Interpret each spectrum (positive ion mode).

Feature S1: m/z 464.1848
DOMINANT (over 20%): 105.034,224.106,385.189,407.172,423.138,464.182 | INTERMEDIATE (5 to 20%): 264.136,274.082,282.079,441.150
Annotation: Formula: undetermined. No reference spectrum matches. Retention 7.2 min.

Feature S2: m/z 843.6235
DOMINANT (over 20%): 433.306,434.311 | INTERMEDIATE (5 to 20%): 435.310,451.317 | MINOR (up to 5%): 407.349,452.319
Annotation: Likely formula C28H42O2 ([2M+Na]+, ion C56H84NaO4+). Likely class: Steroids and steroid derivatives. Another ion of the same compound would help confirm this. Estimated probability 0.89. Retention 10.5 min.

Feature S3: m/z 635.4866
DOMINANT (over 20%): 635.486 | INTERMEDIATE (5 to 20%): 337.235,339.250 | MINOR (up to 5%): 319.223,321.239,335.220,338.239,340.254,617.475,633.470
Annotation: Best ion formula, uncertain: C36H68NaO7+. Retention 10.5 min.
Peak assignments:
- 617.475 C36H66NaO6+
- 635.486 C36H68NaO7+ (precursor)

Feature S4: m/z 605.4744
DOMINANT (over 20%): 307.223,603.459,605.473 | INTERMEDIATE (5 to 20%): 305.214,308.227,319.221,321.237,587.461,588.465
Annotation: Mass differences fit H2O to 587.461. Candidate ion formulas, none certain: C32H65N2O8+, score 0.44. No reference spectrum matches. Retention 11.1 min.

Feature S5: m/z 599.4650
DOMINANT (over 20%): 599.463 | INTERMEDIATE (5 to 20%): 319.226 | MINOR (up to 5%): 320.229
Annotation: Likely formula C36H64O5 ([M+Na]+, ion C36H64NaO5+). Estimated probability 0.77. Retention 12.0 min.

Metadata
Study organism: Homo sapiens
Mass spectrometer: maXis
Study: Mattress Dust
Accession: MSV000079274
